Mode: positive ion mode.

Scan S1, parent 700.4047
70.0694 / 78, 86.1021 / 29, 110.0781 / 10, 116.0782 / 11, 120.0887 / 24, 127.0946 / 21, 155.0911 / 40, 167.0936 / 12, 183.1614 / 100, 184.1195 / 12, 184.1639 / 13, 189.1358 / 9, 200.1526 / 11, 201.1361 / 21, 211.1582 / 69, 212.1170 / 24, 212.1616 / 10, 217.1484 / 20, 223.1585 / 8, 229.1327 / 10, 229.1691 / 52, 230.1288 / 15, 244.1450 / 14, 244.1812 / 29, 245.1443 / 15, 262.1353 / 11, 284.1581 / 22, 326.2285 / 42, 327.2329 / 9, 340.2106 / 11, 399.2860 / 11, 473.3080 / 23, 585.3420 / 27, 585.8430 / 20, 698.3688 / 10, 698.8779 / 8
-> Best ion formula, uncertain: C35H54N7O8+. A better scan would help confirm this. Estimated probability 0.73. RT 6.0 min.

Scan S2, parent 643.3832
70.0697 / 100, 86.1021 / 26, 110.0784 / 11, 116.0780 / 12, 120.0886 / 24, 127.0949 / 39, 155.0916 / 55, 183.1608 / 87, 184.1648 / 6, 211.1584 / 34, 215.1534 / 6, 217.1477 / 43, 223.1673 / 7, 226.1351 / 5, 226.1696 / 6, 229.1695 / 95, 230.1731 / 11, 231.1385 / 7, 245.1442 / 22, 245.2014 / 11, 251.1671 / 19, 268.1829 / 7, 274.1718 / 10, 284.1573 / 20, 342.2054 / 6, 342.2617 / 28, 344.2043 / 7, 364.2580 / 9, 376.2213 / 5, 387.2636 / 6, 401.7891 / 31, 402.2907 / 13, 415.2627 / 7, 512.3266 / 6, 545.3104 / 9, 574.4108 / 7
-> Composition C33H51N6O7+; not identified further. A better scan would help confirm this. RT 6.0 min.

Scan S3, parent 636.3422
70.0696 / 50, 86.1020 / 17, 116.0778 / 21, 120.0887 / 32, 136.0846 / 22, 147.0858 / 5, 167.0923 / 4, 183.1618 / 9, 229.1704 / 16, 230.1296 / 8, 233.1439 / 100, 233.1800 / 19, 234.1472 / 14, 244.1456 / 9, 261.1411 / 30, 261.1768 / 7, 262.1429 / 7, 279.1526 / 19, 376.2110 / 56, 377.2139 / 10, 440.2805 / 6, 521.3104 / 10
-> Best ion formula, uncertain: C34H46N5O7+. A better scan would help confirm this. RT 6.1 min.

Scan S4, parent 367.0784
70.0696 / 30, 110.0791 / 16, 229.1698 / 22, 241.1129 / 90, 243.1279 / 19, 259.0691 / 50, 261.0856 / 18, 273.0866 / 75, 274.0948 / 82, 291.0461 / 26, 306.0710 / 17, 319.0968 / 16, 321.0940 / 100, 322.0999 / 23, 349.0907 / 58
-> Best ion formula, uncertain: C16H19N2O4S2+. A better scan would help confirm this. RT 6.2 min.

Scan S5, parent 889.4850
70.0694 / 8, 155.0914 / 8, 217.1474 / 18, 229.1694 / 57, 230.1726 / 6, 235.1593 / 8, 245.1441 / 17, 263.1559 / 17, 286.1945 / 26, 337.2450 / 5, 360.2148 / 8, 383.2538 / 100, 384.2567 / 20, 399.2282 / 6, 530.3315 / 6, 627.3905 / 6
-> Tentatively CCC(C)C(NC(=O)C1CCCN1C(=O)CNC(=O)C1CCCN1C(=O)C(Cc1ccccc1)NC(=O)C1CCCN1C(=O)C(Cc1ccc(O)cc1)NC(=O)C(N)C(C)C)C(=O)O or a related isomer (C46H64N8O10, [M+H]+). Class: Carboxylic acids and derivatives. A better scan would help confirm this. Estimated probability 0.50. RT 6.2 min.
Chance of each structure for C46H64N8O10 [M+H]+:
  CCC(C)C(NC(=O)C1CCCN1C(=O)CNC(=O)C1CCCN1C(=O)C(Cc1ccccc1)NC(=O)C1CCCN1C(=O)C(Cc1ccc(O)cc1)NC(=O)C(N)C(C)C)C(=O)O (34%)
  something else (66%)

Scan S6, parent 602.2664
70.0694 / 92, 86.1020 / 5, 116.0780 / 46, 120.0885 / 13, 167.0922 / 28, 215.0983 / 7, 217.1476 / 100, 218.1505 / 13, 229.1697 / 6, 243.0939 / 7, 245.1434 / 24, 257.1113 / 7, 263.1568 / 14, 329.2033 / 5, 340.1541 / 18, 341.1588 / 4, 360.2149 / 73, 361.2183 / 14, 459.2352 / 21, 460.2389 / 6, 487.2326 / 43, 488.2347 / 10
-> C29H40N5O7S+; most likely C29H39N5O7S as [M+H]+. No structure assigned. Class: Polypeptides. A better scan would help confirm this. Estimated probability 0.91. RT 6.2 min.
Chance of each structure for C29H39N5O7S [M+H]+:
  CSCCC(NC(=O)C1CCC(=O)N1)C(=O)N1CCCC1C(=O)NC(Cc1ccccc1)C(=O)N1CCCC1C(=O)O (in silico) (16%)
  something else (84%)

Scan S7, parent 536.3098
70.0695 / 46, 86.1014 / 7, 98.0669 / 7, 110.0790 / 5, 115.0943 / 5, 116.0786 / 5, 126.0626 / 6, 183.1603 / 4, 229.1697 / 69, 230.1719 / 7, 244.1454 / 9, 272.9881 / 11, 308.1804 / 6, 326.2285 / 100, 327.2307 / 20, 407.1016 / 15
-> C26H42N5O7+; most likely C26H41N5O7 as [M+H]+. No structure assigned. Class: Polypeptides. A better scan would help confirm this. Estimated probability 0.93. RT 6.4 min.
Chance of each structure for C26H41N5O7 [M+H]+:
  CC(C)CC(NC(=O)C1CCCN1C(=O)C1CCCN1C(=O)C(NC(=O)C1CCC(=O)N1)C(C)C)C(=O)O (in silico) (7%)
  CCC(C)C(NC(=O)C1CCCN1C(=O)C1CCCN1C(=O)C(NC(=O)C1CCC(=O)N1)C(C)C)C(=O)O (in silico) (4%)
  something else (89%)

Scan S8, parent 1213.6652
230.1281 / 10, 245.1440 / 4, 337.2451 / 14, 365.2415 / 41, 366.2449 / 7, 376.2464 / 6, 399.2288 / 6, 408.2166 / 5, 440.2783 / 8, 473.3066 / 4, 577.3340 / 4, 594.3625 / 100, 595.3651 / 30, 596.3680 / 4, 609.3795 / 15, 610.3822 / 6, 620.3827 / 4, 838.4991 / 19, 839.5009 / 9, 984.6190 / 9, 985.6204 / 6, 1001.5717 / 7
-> Best ion formula, uncertain: C61H89N12O14+. A better scan would help confirm this. RT 6.4 min.

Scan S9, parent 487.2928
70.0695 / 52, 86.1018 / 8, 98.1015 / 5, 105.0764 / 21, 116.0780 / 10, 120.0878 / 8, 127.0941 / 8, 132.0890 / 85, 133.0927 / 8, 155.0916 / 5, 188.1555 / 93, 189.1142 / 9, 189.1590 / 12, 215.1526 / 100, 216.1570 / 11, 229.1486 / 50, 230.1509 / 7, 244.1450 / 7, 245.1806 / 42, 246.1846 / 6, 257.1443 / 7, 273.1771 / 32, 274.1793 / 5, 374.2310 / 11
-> C26H39N4O5+; most likely C26H38N4O5 as [M+H]+. No structure assigned. A better scan would help confirm this. Estimated probability 0.73. RT 6.5 min.

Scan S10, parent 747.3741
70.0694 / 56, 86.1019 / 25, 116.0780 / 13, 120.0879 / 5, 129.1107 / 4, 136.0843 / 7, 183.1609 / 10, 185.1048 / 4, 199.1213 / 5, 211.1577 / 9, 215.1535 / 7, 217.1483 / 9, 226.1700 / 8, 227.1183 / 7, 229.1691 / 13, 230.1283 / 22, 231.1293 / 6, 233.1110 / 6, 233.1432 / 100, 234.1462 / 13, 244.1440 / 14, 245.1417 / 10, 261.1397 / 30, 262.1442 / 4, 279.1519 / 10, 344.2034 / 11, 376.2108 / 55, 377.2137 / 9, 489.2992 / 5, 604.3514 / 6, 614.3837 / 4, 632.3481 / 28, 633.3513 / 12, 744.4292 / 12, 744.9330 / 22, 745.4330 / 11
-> Composition C39H51N6O9+; not identified further. A better scan would help confirm this. RT 6.5 min.

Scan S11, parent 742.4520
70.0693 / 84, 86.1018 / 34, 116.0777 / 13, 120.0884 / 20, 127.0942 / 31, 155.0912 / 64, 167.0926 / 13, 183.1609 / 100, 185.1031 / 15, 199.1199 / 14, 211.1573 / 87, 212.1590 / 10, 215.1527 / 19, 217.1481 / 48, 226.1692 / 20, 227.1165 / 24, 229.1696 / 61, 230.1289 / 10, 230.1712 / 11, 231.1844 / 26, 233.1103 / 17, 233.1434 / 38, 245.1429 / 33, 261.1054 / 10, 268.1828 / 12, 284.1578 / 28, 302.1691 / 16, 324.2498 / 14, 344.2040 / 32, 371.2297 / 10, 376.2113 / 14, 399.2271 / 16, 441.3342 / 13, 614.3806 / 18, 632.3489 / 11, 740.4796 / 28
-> C38H60N7O8+; most likely C38H59N7O8 as [M+H]+. No structure assigned. A better scan would help confirm this. Estimated probability 0.74. RT 6.6 min.
Chance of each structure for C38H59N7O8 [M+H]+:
  CCC(C)C(NC(=O)C(NC(=O)C1CCCN1C(=O)C(Cc1ccccc1)NC(=O)C1CCCN1C(=O)CN)C(C)CC)C(=O)NC(C(=O)O)C(C)C (19%)
  CCC(C)C(NC(=O)C1CCCN1C(=O)C(Cc1ccccc1)NC(=O)C1CCCN1C(=O)CN)C(=O)NC(CC(C)C)C(=O)NC(C(=O)O)C(C)C (7%)
  something else (74%)

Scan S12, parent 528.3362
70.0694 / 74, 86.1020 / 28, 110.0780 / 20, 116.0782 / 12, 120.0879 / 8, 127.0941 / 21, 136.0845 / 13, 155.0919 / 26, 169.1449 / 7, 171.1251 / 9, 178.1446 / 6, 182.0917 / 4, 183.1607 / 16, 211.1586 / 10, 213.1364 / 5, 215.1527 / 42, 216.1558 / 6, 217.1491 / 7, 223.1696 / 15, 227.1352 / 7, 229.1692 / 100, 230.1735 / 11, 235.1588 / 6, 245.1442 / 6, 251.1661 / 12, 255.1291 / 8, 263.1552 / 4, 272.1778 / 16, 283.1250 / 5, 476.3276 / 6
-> Small ions: 171.1251 C7H15N4O+, 169.1449 C8H17N4+. No confident formula. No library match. RT 6.6 min.

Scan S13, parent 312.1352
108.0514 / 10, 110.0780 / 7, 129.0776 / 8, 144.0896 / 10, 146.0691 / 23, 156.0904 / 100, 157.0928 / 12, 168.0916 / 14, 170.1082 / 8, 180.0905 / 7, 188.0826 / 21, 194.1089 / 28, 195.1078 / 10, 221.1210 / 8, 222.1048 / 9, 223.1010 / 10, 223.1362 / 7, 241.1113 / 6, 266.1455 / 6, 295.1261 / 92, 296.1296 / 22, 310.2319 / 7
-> Composition C17H18N3O3+; not identified further. A better scan would help confirm this. Estimated probability 0.97. RT 6.6 min.

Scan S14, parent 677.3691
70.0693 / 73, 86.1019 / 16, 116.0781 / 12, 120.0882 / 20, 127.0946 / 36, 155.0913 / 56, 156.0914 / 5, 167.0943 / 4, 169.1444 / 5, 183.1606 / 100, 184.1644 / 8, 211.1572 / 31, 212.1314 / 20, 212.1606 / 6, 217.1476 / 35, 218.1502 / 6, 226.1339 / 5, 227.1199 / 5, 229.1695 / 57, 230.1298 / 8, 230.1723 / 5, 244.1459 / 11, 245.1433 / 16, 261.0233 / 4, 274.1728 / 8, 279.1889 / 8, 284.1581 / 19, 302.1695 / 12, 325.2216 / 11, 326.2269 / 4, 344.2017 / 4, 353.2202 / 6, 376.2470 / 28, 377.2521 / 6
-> Best ion formula, uncertain: C36H49N6O7+. A better scan would help confirm this. RT 6.6 min.

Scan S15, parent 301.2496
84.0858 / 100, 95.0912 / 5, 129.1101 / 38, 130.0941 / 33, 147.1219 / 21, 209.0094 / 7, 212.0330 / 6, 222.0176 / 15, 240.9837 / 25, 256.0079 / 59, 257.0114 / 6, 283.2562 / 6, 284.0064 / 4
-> Composition C16H33N2O3+; not identified further. A better scan would help confirm this. Much of the strong signal is not assigned to this ion. RT 6.7 min.

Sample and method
Source: Burkholderia
Acquired on: impact
Preparation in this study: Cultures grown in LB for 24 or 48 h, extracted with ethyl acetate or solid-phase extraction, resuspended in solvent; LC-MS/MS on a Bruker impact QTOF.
Sample: genotype: wild type; strain: Burkholderia cenocepacia J2315; extract: solid-phase extraction; medium: LB
Dataset: Burkholderia trimethoprim LB
